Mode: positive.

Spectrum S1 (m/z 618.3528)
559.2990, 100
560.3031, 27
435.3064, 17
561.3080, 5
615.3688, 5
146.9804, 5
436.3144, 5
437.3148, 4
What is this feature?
A weak lead: LPC 24:6, C32H54NO7P, [M+Na]+. This ion alone may not settle the call. RT 6.6 min.
Peak formulas, by exact mass: m/z 146.9804 C2H5NaO4P+

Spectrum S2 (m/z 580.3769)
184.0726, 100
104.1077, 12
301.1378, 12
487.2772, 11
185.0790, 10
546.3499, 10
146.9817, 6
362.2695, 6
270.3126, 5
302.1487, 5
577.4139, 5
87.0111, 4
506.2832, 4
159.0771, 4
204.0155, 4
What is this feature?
Tentative composition C32H55NO6P+. RT 6.8 min.
Peak formulas, by exact mass: m/z 104.1077 C5H14NO+; m/z 184.0726 C5H15NO4P+; m/z 270.3126 C18H40N+; m/z 302.1487 C14H25NO4P+; m/z 362.2695 C22H36NO3+

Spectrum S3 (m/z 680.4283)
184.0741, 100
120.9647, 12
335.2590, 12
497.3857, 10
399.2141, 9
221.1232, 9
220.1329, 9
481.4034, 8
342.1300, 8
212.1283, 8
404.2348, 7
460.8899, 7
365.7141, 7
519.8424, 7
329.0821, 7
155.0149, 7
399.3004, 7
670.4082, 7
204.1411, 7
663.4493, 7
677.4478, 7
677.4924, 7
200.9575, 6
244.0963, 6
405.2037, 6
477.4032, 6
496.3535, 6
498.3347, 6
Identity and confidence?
Tentative composition C37H63NO8P+. RT 7.3 min.
Peak formulas, by exact mass: m/z 212.1283 C11H18NO3+; m/z 220.1329 C13H18NO2+; m/z 335.2590 C21H35O3+; m/z 399.3004 C23H44O3P+; m/z 404.2348 C23H35NO3P+; m/z 405.2037 C19H34O7P+

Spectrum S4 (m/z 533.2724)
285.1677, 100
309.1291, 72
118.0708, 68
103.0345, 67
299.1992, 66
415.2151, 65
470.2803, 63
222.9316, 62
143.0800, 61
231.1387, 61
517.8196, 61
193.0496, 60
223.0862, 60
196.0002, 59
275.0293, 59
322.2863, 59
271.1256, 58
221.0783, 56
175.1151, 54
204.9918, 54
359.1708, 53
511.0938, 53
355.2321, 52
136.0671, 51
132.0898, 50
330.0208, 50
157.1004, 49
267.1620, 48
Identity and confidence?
Tentative composition C27H42NaO9+. This spectrum alone may not be enough to confirm it. RT 4.9 min.

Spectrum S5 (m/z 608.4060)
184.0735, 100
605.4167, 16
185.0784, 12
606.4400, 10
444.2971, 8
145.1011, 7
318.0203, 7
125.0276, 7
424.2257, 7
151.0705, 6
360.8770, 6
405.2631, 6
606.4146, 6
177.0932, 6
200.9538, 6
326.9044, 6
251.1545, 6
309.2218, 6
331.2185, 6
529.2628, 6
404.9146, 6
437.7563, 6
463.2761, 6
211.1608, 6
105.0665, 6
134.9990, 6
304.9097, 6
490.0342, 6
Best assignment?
A weak lead: LPC 26:5, C34H60NO7P, [M+H-H2O]+. A better scan would help confirm this. RT 7.4 min.
Peak formulas, by exact mass: m/z 145.1011 C11H13+; m/z 424.2257 C22H35NO5P+

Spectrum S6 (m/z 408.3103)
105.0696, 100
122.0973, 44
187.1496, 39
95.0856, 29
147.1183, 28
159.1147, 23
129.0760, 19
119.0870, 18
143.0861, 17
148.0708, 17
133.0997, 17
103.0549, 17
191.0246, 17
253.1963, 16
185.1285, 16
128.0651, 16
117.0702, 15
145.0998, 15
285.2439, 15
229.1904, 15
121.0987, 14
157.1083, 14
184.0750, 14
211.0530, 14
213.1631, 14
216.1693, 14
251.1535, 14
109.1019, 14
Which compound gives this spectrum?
Tentative composition C24H42NO4+. RT 8.5 min.
Peak formulas, by exact mass: m/z 95.0856 C7H11+; m/z 103.0549 C8H7+; m/z 105.0696 C8H9+; m/z 109.1019 C8H13+; m/z 117.0702 C9H9+; m/z 119.0870 C9H11+; m/z 122.0973 C8H12N+; m/z 133.0997 C10H13+; m/z 143.0861 C11H11+; m/z 145.0998 C11H13+; m/z 147.1183 C11H15+; m/z 184.0750 C12H10NO+; m/z 187.1496 C14H19+; m/z 213.1631 C16H21+; m/z 285.2439 C17H33O3+

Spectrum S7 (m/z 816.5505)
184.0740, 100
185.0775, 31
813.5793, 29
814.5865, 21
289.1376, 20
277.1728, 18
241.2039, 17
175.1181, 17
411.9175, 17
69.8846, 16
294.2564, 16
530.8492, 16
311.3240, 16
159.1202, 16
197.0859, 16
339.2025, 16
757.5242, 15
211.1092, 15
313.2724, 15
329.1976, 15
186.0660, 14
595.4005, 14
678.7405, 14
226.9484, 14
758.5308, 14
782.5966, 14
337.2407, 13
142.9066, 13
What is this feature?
Tentative composition C45H80NNaO8P+. This ion alone may not settle the call. RT 8.0 min.

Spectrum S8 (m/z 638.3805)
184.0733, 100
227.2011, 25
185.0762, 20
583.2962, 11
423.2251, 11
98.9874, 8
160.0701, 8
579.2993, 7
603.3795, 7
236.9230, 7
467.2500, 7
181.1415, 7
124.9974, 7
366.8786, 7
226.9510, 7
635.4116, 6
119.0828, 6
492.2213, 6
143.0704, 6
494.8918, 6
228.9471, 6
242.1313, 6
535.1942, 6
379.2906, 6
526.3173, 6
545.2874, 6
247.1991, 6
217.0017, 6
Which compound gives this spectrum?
Probably PC 26:6, C34H56NO8P, as [M+H]+. RT 6.6 min.
Peak formulas, by exact mass: m/z 143.0704 C7H11O3+; m/z 184.0733 C5H15NO4P+; m/z 227.2011 C14H27O2+

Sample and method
Organism: Acropora yongei
Mass spectrometer: maXis
Extract: 70% methanol
Method: C18 UPLC, positive ESI, maXis Q-TOF
Material: coral tissue extract
Project: Coral response to environmental and endogenous stimuli
MassIVE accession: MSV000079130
